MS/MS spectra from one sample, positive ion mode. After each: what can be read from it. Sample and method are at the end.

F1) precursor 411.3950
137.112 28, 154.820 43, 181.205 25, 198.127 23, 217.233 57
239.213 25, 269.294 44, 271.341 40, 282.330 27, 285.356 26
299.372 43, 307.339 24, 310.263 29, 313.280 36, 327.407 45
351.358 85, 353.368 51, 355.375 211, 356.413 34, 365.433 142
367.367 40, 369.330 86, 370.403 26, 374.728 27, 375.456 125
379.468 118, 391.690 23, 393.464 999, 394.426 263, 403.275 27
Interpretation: Ion formula probably C25H51N2O2+. This ion alone may not settle the call. Much of the strong signal is not assigned to this ion. It comes off at 24.7 min.

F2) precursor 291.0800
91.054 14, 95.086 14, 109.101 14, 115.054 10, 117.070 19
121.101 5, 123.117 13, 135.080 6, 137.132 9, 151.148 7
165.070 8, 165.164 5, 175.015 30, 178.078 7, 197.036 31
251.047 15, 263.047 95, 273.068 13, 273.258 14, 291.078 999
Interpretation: By mass alone: 121.101 C9H13+, 117.070 C9H9+, 115.054 C9H7+, 109.101 C8H13+, 95.086 C7H11+, 91.054 C7H7+. It comes off at 28.3 min.

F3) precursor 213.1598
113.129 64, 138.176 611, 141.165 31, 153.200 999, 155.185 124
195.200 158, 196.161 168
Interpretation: Ion formula probably C11H21N2O2+. Much of the strong signal is not assigned to this ion. It comes off at 28.3 min.

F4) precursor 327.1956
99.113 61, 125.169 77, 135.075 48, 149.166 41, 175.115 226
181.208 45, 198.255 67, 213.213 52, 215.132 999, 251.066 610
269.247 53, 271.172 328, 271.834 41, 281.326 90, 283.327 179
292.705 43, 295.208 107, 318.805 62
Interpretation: The ion is C21H27O3+. This scan alone may not settle the call. It comes off at 30.0 min.

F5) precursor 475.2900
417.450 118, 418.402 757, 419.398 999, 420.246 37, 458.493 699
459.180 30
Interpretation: Ion formula probably C28H42O4P+. What was isolated is the M+2 isotope of that ion. It comes off at 30.4 min.

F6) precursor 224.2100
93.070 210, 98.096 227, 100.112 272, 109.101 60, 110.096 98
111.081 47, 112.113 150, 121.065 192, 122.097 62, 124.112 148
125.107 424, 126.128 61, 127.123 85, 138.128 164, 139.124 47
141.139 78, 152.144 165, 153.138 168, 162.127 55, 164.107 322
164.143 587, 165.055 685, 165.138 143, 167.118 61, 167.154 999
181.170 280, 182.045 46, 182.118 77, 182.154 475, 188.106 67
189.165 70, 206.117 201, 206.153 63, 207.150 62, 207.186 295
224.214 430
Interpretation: Ion formula probably C13H26N3+. This scan alone may not settle the call. It comes off at 33.5 min.
Annotated peaks: m/z 224.214 C13H26N3+ (precursor) | m/z 207.186 C13H23N2+ | m/z 181.170 C11H21N2+ | m/z 167.154 C10H19N2+ | m/z 165.138 C10H17N2+ | m/z 164.143 C11H18N+ | m/z 153.138 C9H17N2+ | m/z 152.144 C10H18N+ | m/z 141.139 C8H17N2+ | m/z 139.124 C8H15N2+ | m/z 138.128 C9H16N+ | m/z 127.123 C7H15N2+ | m/z 126.128 C8H16N+ | m/z 125.107 C7H13N2+ | m/z 124.112 C8H14N+ | m/z 122.097 C8H12N+ | m/z 112.113 C7H14N+ | m/z 110.096 C7H12N+ | m/z 109.101 C8H13+ | m/z 100.112 C6H14N+ | m/z 98.096 C6H12N+ | m/z 93.070 C7H9+

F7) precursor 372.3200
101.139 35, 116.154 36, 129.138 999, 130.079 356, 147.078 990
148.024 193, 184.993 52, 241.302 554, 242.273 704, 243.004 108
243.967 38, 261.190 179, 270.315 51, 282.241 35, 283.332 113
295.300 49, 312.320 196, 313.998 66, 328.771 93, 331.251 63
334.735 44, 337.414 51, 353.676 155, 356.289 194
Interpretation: Candidate ion formulas, none certain: C20H42N3O3+ (score 0.12, explains 42%). By mass alone: 129.138 C7H17N2+. It comes off at 35.1 min.

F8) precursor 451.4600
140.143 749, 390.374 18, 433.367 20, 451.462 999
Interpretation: Ion formula probably C29H59N2O+. This scan alone may not settle the call. It comes off at 35.7 min.
Annotated peaks: m/z 451.462 C29H59N2O+ (precursor) | m/z 140.143 C9H18N+

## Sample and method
Sample origin: Homo sapiens
Acquired on: LTQ Orbitrap Velos
Sample metadata: treatment: icMERS-CoV infection; method: lipidomics LC-MS/MS positive mode, HSS T3 column, LTQ Orbitrap Velos; time: 36 h; material: primary human airway epithelial cells
Study: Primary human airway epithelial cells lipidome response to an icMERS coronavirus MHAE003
